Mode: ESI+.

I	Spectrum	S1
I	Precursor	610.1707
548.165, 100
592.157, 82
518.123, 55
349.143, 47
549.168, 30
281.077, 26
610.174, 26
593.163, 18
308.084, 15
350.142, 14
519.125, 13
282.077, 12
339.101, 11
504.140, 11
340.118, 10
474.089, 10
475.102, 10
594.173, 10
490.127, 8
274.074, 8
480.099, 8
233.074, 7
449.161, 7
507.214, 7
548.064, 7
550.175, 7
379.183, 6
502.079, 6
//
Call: Formula candidates: C22H38NNaO13PS+ (score 0.10, explains 95%). tR 4.9 min.

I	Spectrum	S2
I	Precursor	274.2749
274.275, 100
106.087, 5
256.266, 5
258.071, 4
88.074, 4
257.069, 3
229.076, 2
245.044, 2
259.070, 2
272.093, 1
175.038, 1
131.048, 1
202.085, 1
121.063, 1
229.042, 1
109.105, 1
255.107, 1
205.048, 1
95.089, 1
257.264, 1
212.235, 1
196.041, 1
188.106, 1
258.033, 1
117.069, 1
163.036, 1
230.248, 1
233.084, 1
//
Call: Tentative composition C16H36NO2+. tR 5.2 min.

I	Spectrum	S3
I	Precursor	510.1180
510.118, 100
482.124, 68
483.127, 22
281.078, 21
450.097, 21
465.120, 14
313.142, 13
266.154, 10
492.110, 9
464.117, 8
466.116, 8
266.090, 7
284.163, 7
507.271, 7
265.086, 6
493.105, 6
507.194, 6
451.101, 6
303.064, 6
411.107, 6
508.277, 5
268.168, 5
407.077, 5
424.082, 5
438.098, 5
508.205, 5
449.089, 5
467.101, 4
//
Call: Losses from the precursor: CO to 482.124, C2H4O2 to 450.097. tR 7.3 min.

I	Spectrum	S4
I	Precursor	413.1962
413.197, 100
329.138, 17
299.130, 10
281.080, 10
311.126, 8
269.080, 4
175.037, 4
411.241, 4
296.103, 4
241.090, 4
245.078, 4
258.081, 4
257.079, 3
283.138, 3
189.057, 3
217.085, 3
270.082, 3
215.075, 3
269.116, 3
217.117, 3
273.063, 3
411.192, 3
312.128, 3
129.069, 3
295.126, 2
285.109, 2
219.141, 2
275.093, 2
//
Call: Ion C24H29O6+, likely [M+H]+ of C24H28O6; structure open. tR 7.6 min.

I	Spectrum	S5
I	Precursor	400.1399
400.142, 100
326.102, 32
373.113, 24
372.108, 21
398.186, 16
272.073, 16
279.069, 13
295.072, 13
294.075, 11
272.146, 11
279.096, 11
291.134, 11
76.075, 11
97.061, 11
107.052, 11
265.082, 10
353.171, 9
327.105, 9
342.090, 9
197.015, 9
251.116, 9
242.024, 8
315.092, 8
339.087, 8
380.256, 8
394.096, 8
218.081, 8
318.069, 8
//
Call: Losses from the precursor: C2H4 to 372.108. tR 4.9 min.

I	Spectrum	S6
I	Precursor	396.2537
396.254, 100 "C25H34NO3+ precursor"
166.050, 89 "C8H8NO3+"
121.028, 66 "C7H5O2+"
328.192, 35
150.056, 16 "C8H8NO2+"
234.113, 12 "C13H16NO3+"
167.053, 9
161.133, 8 "C12H17+"
329.194, 6
163.148, 6 "C12H19+"
122.032, 4
121.100, 4 "C9H13+"
//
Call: Tentative composition C25H34NO3+. tR 8.2 min.

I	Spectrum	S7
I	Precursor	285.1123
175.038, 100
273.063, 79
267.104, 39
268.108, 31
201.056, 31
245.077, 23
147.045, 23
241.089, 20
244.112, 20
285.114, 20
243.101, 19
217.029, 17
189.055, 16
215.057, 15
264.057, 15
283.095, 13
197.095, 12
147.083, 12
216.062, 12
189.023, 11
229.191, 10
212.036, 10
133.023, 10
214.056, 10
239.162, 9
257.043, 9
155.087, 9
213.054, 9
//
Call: Tentative composition C17H17O4+. tR 5.0 min.

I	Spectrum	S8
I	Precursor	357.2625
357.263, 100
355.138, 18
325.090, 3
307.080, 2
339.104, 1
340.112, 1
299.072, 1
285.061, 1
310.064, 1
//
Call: Tentative composition C18H38NaO5+. This ion alone may not settle the call. tR 6.8 min.

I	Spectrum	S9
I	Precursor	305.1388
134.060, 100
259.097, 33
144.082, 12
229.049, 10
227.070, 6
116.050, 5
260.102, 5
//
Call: Tentative composition C17H21O5+. Some main peaks are unassigned, so the spectrum may be mixed. tR 5.2 min.

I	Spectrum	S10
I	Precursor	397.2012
397.202, 100 "C24H29O5+ precursor"
245.081, 71 "C14H13O4+"
275.092, 15 "C15H15O5+"
329.137, 11
246.084, 7
263.091, 6 "C14H15O5+"
313.145, 5
331.154, 5 "C19H23O5+"
231.064, 4 "C13H11O4+"
313.111, 4
201.055, 3 "C12H9O3+"
121.029, 3 "C7H5O2+"
203.069, 3 "C12H11O3+"
//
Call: Ion C24H29O5+, likely [M+H]+ of C24H28O5; structure open. tR 7.1 min.
Possible structures for C24H28O5 [M+H]+ (probability): Fukanefurochromone D, CC(C)=CC(=O)C=C(C)CCCC1(C)Oc2oc3cc(O)ccc3c(=O)c2C1C, p=0.14 | C=CC(C)(C)Oc1c2c(c(C(C)(C)C=C)c3oc(=O)ccc13)OC(C)(C)CC2=O, p=0.05 | something else, p=0.81

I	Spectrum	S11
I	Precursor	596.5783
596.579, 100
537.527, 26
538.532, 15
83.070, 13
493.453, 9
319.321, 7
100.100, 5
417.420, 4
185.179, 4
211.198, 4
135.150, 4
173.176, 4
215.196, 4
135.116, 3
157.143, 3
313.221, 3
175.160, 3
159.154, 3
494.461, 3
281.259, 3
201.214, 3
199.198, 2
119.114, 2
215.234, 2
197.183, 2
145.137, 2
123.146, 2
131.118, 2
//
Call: By mass alone: 173.176 C8H21N4+, 135.116 C10H15+, 131.118 C6H15N2O+. tR 8.6 min.

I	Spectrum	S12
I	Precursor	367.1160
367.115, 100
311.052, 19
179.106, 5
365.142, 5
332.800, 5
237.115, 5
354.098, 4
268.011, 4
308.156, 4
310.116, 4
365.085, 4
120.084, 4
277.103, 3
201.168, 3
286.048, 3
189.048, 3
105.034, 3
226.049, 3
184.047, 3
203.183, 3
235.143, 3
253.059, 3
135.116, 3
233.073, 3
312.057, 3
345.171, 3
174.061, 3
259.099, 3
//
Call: Tentative composition C19H20NaO6+. tR 5.1 min.

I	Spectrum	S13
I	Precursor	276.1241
189.054, 100 "C11H9O3+"
231.101, 91 "C14H15O3+"
229.085, 66 "C14H13O3+"
131.049, 52 "C9H7O+"
259.098, 48
203.072, 32
190.056, 26
218.083, 19
117.070, 17 "C9H9+"
144.080, 16
189.018, 16
159.043, 15 "C10H7O2+"
201.055, 14 "C12H9O3+"
205.044, 13
145.066, 12
273.081, 12
260.103, 11
191.020, 11
227.066, 10
263.021, 10
191.065, 10
214.072, 9
232.105, 9
157.092, 9
136.082, 9
257.082, 9
103.864, 8
173.055, 8
//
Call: Tentative composition C15H18NO4+. tR 4.9 min.
Possible structures for C15H14O4 [M+NH4]+ (probability): 2-(7-methoxy-2-oxochromen-8-yl)-3-methylbut-2-enal, COc1ccc2ccc(=O)oc2c1C(C=O)=C(C)C, p=0.43 | something else, p=0.57

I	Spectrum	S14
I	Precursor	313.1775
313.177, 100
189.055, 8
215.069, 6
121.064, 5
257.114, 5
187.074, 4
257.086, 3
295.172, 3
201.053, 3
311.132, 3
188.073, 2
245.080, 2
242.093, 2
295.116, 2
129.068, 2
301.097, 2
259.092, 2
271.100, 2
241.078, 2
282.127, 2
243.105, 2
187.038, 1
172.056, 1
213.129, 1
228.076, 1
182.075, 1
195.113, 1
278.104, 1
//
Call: Tentative composition C18H26NaO3+. tR 8.5 min.

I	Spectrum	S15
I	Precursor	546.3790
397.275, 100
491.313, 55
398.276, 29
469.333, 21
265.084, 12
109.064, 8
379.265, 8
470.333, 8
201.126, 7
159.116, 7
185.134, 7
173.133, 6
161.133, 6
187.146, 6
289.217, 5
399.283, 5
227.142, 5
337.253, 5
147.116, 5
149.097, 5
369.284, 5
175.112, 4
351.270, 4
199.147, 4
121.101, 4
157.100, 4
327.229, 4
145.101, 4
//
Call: Composition C32H52NO6+; not identified further. This scan alone may not settle the call. tR 7.5 min.

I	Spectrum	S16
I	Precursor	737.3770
380.184, 100 "C21H27NNaO4+"
256.133, 47 "C16H18NO2+"
381.187, 26
224.107, 7 "C15H14NO+"
257.137, 7
226.085, 7 "C14H12NO2+"
//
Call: Ion C42H54N2NaO8+, likely [2M+Na]+ of C21H27NO4; structure open. Class: Quinolines and derivatives. This ion alone may not settle the call. tR 7.4 min.

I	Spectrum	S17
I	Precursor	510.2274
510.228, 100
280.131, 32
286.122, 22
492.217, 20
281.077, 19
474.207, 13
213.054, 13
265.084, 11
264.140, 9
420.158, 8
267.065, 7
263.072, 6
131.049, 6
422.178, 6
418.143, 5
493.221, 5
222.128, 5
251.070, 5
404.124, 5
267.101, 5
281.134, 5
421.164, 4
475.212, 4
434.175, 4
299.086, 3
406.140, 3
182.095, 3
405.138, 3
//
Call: Formula candidates: C24H36N3O7S+ (score 0.40, explains 84%). Losses from the precursor: H2O to 492.217. tR 6.2 min.

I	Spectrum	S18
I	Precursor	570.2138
570.212, 100 "C31H34F2NO5S+ precursor"
287.128, 27
329.140, 25
310.108, 22
338.103, 18 "C19H16NO5+"
231.065, 15
273.076, 15
288.086, 11
274.073, 11
552.206, 8
339.107, 8
330.141, 7
280.060, 7
311.112, 6
346.106, 6
313.237, 6
308.053, 5
267.058, 5
553.204, 4
271.095, 4 "C17H16FS+"
89.060, 4
259.091, 4 "C19H12F+"
258.073, 4
567.256, 3
288.133, 3
555.408, 3
345.243, 3
296.090, 3 "C18H15FNS+"
//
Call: Tentative composition C31H34F2NO5S+. This scan alone may not settle the call. tR 6.8 min.
Possible structures for C31H33F2NO5S [M+H]+ (probability): CCOC(=O)Cc1ccc(C)cc1OCc1cc(-c2ccnc(CCS(=O)C(C)(C)C)c2F)c2occc2c1F, p=0.21 | something else, p=0.79

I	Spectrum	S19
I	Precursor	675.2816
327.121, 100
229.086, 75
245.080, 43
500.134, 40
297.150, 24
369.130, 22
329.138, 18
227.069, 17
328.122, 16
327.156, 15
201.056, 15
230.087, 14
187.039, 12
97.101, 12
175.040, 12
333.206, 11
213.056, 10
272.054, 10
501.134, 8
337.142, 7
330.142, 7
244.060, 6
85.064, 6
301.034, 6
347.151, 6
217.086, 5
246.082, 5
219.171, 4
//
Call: By mass alone: 97.101 C7H13+, 85.064 C5H9O+. tR 5.9 min.

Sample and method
Species: Citrus sinensis
Acquired on: maXis 4G
Preparation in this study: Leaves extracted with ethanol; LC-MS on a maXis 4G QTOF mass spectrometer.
Material: leaf
Extract: ethanol
Method: maXis 4G LC-MS
Project: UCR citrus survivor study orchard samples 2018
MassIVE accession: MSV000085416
